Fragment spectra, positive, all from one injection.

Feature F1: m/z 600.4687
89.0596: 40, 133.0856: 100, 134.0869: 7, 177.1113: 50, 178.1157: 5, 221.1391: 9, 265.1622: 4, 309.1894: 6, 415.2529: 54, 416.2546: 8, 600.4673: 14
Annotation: [M+NH4]+ of C30H62O10; probably Polidocanol, CCCCCCCCCCCCOCCOCCOCCOCCOCCOCCOCCOCCOCCO or a near isomer. Likely class: Organooxygen compounds. Observed at 7.7 min.
Candidates for C30H62O10 [M+NH4]+, with the chance of each: Polidocanol, CCCCCCCCCCCCOCCOCCOCCOCCOCCOCCOCCOCCOCCO (0.73); other (0.27)
Peak formulas, by exact mass: 600.4673 = precursor; 415.2529 = C18H39O10+; 221.1391 = C10H21O5+; 177.1113 = C8H17O4+; 133.0856 = C6H13O3+; 89.0596 = C4H9O2+

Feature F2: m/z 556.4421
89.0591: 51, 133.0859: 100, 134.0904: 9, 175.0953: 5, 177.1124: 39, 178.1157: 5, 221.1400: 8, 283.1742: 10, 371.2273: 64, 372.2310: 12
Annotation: [M+NH4]+ of C28H58O9; probably Octaethylene glycol monododecyl ether, CCCCCCCCCCCCOCCOCCOCCOCCOCCOCCOCCOCCO or a near isomer. Likely class: Organooxygen compounds. Observed at 7.7 min.
Candidates for C28H58O9 [M+NH4]+, with the chance of each: Octaethylene glycol monododecyl ether, CCCCCCCCCCCCOCCOCCOCCOCCOCCOCCOCCOCCO (0.74); other (0.26)
Peak formulas, by exact mass: 371.2273 = C16H35O9+; 283.1742 = C12H27O7+; 177.1124 = C8H17O4+; 133.0859 = C6H13O3+; 89.0591 = C4H9O2+

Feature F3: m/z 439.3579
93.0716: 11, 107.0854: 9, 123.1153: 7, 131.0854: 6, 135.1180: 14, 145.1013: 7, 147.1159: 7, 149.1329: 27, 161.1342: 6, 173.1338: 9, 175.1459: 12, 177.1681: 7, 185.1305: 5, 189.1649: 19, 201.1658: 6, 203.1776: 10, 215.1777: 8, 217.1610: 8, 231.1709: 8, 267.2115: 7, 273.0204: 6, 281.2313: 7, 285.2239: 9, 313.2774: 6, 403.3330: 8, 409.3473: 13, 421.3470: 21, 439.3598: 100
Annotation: Composition C30H47O2+; not identified further. Observed at 7.9 min.

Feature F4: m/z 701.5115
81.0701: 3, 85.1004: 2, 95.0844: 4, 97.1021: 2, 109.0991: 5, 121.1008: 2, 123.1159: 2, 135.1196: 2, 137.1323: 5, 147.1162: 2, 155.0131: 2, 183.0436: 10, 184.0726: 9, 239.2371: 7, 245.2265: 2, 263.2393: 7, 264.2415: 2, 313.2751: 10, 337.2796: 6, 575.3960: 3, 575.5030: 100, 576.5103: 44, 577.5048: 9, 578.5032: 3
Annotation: [M+H]+ of C39H73O8P; a weak lead is 1-palmitoyl-2-linoleoyl-glycero-3-phosphoethanol, CCCCCC=CCC=CCCCCCCCC(=O)OC(COC(=O)CCCCCCCCCCCCCCC)COP(=O)(O)OCC or something close to it. Likely class: Glycerophospholipids. Observed at 8.0 min.
Candidates for C39H73O8P [M+H]+, with the chance of each: 1-palmitoyl-2-linoleoyl-glycero-3-phosphoethanol, CCCCCC=CCC=CCCCCCCCC(=O)OC(COC(=O)CCCCCCCCCCCCCCC)COP(=O)(O)OCC (0.55); CCCCCC=CCC=CCCCCCCCC(=O)OCC(COP(=O)(O)OCC)OC(=O)CCCCCCCCCCCCCCC (0.13); CCCCCC=CCC=CCCCCCCCC(=O)OC(COC(=O)C(C)CCCCCCCCCCCCC)COP(=O)(O)OCC (0.03); other (0.29)
Peak formulas, by exact mass: 576.5103 = C37H68O4+•; 575.5030 = C37H67O4+; 239.2371 = C16H31O+; 183.0436 = C12H7O2+; 137.1323 = C10H17+

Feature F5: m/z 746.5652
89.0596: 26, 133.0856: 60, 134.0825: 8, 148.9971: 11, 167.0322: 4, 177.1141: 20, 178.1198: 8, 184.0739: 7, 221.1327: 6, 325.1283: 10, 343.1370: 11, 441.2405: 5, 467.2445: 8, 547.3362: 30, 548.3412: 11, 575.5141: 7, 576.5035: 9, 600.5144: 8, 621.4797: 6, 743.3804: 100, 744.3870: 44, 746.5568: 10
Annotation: Fragments with one fitting formula: 133.0856 C6H13O3+, 89.0596 C4H9O2+. Possible markers: 133.0856 (polyethylene glycol unit), 89.0596 (polyethylene glycol unit). Formula: undetermined. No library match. Observed at 8.0 min.

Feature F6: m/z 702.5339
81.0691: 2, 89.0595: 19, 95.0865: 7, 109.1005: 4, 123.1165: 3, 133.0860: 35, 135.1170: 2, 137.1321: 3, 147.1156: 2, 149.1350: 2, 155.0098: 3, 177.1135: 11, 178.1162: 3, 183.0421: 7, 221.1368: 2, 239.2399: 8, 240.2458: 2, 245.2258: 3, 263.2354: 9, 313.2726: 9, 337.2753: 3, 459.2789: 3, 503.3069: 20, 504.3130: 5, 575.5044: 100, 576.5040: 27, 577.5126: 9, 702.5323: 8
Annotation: Fragments with one fitting formula: 133.0860 C6H13O3+, 89.0595 C4H9O2+. Possible markers: 133.0860 (polyethylene glycol unit), 89.0595 (polyethylene glycol unit). Formula: undetermined. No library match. Observed at 8.1 min.

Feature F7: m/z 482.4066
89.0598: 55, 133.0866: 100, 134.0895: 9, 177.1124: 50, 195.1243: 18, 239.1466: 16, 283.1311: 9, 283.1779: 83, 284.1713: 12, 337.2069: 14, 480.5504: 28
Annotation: Likely formula C25H52O7 ([M+NH4]+, ion C25H56NO7+). Likely class: Organooxygen compounds. A better scan would help confirm this. Observed at 8.2 min.
Candidates for C25H52O7 [M+NH4]+, with the chance of each: CCCCCCCCCCCCCOCCOCCOCCOCCOCCOCCO (0.22); CCCCCCCCCCCC(C)OCCOCCOCCOCCOCCOCCO (in silico) (0.06); other (0.72)
Peak formulas, by exact mass: 284.1713 = C11H26NO7+

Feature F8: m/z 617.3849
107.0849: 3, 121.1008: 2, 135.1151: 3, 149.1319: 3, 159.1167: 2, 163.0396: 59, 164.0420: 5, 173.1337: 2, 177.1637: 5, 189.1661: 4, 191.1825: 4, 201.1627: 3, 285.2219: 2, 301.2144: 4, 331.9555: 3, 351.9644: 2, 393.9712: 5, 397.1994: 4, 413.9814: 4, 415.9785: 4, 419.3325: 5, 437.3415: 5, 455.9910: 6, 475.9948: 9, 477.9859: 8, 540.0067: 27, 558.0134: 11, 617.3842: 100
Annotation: Best ion formula, uncertain: C39H53O6+. Observed at 8.4 min.
Candidates for C39H52O6 [M+H]+, with the chance of each: CC1(C=O)CCC2(C)CCC3(C)C(=CC(=O)C4C5(C)CCC(OC(=O)C=Cc6ccc(O)c(O)c6)C(C)(C)C5CCC43C)C2C1 (in silico) (0.11); other (0.89)
Peak formulas, by exact mass: 617.3842 = precursor; 437.3415 = C30H45O2+; 419.3325 = C30H43O+; 177.1637 = C13H21+; 163.0396 = C9H7O3+; 159.1167 = C12H15+; 149.1319 = C11H17+; 107.0849 = C8H11+

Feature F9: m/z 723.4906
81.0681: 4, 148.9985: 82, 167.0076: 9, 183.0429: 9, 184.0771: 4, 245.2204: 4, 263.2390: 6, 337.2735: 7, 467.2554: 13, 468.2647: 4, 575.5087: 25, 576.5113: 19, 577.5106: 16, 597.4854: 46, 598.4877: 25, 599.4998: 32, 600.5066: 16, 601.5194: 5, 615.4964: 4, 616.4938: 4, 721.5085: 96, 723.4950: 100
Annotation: Composition C39H73NaO8P+; not identified further. Observed at 8.4 min.

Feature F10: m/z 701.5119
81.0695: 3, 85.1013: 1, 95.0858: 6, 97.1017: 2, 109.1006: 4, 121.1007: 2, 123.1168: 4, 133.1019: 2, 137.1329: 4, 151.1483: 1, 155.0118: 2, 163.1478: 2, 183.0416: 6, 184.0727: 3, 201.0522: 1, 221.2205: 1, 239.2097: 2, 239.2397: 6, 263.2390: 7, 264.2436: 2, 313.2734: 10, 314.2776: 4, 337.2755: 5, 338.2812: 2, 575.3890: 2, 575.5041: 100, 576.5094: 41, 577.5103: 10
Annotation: [M+H]+ of C39H73O8P; a weak lead is 1-palmitoyl-2-linoleoyl-glycero-3-phosphoethanol, CCCCCC=CCC=CCCCCCCCC(=O)OC(COC(=O)CCCCCCCCCCCCCCC)COP(=O)(O)OCC or something close to it. Likely class: Glycerophospholipids. Observed at 8.4 min.
Candidates for C39H73O8P [M+H]+, with the chance of each: 1-palmitoyl-2-linoleoyl-glycero-3-phosphoethanol, CCCCCC=CCC=CCCCCCCCC(=O)OC(COC(=O)CCCCCCCCCCCCCCC)COP(=O)(O)OCC (0.55); CCCCCC=CCC=CCCCCCCCC(=O)OCC(COP(=O)(O)OCC)OC(=O)CCCCCCCCCCCCCCC (0.13); CCCCCC=CCC=CCCCCCCCC(=O)OC(COC(=O)C(C)CCCCCCCCCCCCC)COP(=O)(O)OCC (0.03); other (0.29)
Peak formulas, by exact mass: 575.5041 = C37H67O4+; 313.2734 = C19H37O3+; 183.0416 = C5H12O5P+; 95.0858 = C7H11+

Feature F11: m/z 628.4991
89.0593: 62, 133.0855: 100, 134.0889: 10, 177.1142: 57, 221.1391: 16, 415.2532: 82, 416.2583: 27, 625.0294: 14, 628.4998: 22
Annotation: Best ion formula, uncertain: C32H70NO10+. Likely class: Organooxygen compounds. Observed at 8.5 min.
Peak formulas, by exact mass: 628.4998 = precursor; 415.2532 = C18H39O10+; 221.1391 = C10H21O5+; 177.1142 = C11H15NO+•; 133.0855 = C6H13O3+; 89.0593 = C4H9O2+

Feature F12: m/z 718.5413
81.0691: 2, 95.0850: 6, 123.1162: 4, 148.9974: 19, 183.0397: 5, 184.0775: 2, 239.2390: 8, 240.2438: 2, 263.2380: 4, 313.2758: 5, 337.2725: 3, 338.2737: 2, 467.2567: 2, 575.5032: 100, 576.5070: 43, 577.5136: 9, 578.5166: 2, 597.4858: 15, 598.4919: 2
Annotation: [M+NH4]+ of C39H73O8P; a weak lead is 1-palmitoyl-2-linoleoyl-glycero-3-phosphoethanol, CCCCCC=CCC=CCCCCCCCC(=O)OC(COC(=O)CCCCCCCCCCCCCCC)COP(=O)(O)OCC or something close to it. Likely class: Glycerophospholipids. Observed at 8.5 min.
Candidates for C39H73O8P [M+NH4]+, with the chance of each: 1-palmitoyl-2-linoleoyl-glycero-3-phosphoethanol, CCCCCC=CCC=CCCCCCCCC(=O)OC(COC(=O)CCCCCCCCCCCCCCC)COP(=O)(O)OCC (0.68); CCCCCC=CCC=CCCCCCCCC(=O)OCC(COP(=O)(O)OCC)OC(=O)CCCCCCCCCCCCCCC (0.08); other (0.24)
Peak formulas, by exact mass: 597.4858 = C32H70O7P+; 575.5032 = C37H67O4+; 95.0850 = C7H11+

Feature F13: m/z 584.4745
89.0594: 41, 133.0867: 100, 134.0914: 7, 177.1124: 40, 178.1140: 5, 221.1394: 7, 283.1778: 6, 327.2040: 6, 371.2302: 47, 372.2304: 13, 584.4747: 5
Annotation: Best ion formula, uncertain: C30H66NO9+. Likely class: Organooxygen compounds. Observed at 8.5 min.
Candidates for C30H62O9 [M+NH4]+, with the chance of each: CCCCCCCCCCCCCCOCCOCCOCCOCCOCCOCCOCCOCCO (0.47); other (0.53)
Peak formulas, by exact mass: 584.4747 = precursor; 221.1394 = C10H21O5+; 177.1124 = C8H17O4+; 133.0867 = C6H13O3+; 89.0594 = C4H9O2+

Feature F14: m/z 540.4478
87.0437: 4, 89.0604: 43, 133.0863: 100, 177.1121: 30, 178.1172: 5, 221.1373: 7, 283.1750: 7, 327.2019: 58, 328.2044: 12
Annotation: [M+NH4]+ of C28H58O8; a weak lead is CCCCCCCCCCCCCCOCCOCCOCCOCCOCCOCCOCCO or something close to it. Likely class: Organooxygen compounds. Observed at 8.5 min.
Candidates for C28H58O8 [M+NH4]+, with the chance of each: CCCCCCCCCCCCCCOCCOCCOCCOCCOCCOCCOCCO (0.59); other (0.41)
Peak formulas, by exact mass: 327.2019 = C14H31O8+; 283.1750 = C12H27O7+; 87.0437 = C4H7O2+

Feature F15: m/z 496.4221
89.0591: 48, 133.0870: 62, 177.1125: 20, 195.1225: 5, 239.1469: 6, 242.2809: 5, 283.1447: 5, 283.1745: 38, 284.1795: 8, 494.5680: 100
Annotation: Best ion formula, uncertain: C26H58NO7+. Observed at 8.5 min.

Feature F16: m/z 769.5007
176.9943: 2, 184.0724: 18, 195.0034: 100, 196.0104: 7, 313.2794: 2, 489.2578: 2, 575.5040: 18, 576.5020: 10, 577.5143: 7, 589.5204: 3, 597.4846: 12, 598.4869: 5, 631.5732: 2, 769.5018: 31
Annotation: Likely formula C40H75O10P ([M+Na]+, ion C40H75NaO10P+). Likely class: Glycerophospholipids. Observed at 8.7 min.
Peak formulas, by exact mass: 769.5018 = precursor; 575.5040 = C37H67O4+; 195.0034 = C3H9NaO6P+; 184.0724 = C9H12O4+•

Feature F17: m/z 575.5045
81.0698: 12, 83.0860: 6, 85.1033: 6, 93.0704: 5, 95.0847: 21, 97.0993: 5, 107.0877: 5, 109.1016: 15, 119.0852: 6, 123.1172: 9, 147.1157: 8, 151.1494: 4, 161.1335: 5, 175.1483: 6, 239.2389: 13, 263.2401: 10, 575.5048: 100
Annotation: Best ion formula, uncertain: C37H67O4+. This spectrum alone may not be enough to confirm it. Observed at 8.8 min.
Peak formulas, by exact mass: 575.5048 = precursor; 175.1483 = C13H19+; 161.1335 = C12H17+; 123.1172 = C9H15+; 119.0852 = C9H11+; 109.1016 = C8H13+; 95.0847 = C7H11+; 93.0704 = C7H9+; 83.0860 = C6H11+; 81.0698 = C6H9+

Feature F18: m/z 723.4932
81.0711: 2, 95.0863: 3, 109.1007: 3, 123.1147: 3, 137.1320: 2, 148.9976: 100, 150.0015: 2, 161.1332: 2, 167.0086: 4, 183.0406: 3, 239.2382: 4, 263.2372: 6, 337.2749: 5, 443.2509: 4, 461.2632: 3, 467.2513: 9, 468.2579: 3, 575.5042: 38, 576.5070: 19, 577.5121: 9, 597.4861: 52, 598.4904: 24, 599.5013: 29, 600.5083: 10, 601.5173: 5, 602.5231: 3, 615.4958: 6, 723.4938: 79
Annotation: [M+Na]+ of C39H73O8P; a weak lead is CCCCCC=CCC=CCCCCCCCC(=O)OCC(COP(=O)(O)OCC)OC(=O)CCCCCCCCCCCCCCC or something close to it. Likely class: Glycerophospholipids. Observed at 9.3 min.
Candidates for C39H73O8P [M+Na]+, with the chance of each: 1-palmitoyl-2-linoleoyl-glycero-3-phosphoethanol, CCCCCC=CCC=CCCCCCCCC(=O)OC(COC(=O)CCCCCCCCCCCCCCC)COP(=O)(O)OCC (0.30); CCCCCC=CCC=CCCCCCCCC(=O)OCC(COP(=O)(O)OCC)OC(=O)CCCCCCCCCCCCCCC (0.20); CCCCCC=CCC=CCCCCCCCC(=O)OC(COC(=O)C(C)CCCCCCCCCCCCC)COP(=O)(O)OCC (0.04); other (0.46)
Peak formulas, by exact mass: 723.4938 = precursor; 615.4958 = C37H68NaO5+; 601.5173 = C37H70NaO4+; 599.5013 = C37H68NaO4+; 575.5042 = C37H67O4+; 337.2749 = C21H37O3+; 263.2372 = C18H31O+; 167.0086 = C2H9NaO5P+; 148.9976 = C2H7NaO4P+

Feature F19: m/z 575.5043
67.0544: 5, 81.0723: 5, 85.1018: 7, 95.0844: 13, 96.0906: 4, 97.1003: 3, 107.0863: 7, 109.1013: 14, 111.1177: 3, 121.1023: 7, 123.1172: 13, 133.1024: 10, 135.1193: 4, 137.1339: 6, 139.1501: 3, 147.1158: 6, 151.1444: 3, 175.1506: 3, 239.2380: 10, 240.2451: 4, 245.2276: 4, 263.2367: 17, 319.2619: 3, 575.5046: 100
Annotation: Likely formula C37H68O5 ([M+H-H2O]+, ion C37H67O4+). Likely class: Glycerolipids. Observed at 9.4 min.
Peak formulas, by exact mass: 575.5046 = precursor; 263.2367 = C18H31O+; 239.2380 = C16H31O+; 123.1172 = C9H15+; 111.1177 = C8H15+; 109.1013 = C8H13+; 107.0863 = C8H11+; 97.1003 = C7H13+; 85.1018 = C6H13+; 67.0544 = C5H7+

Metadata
Source given for the study: food metagenome
Acquired on: maXis
Material: raspberry
Method: dilution 1x
Dataset: GFOP - subsets - Qemistree
Keywords: food, global foodomics
Accession: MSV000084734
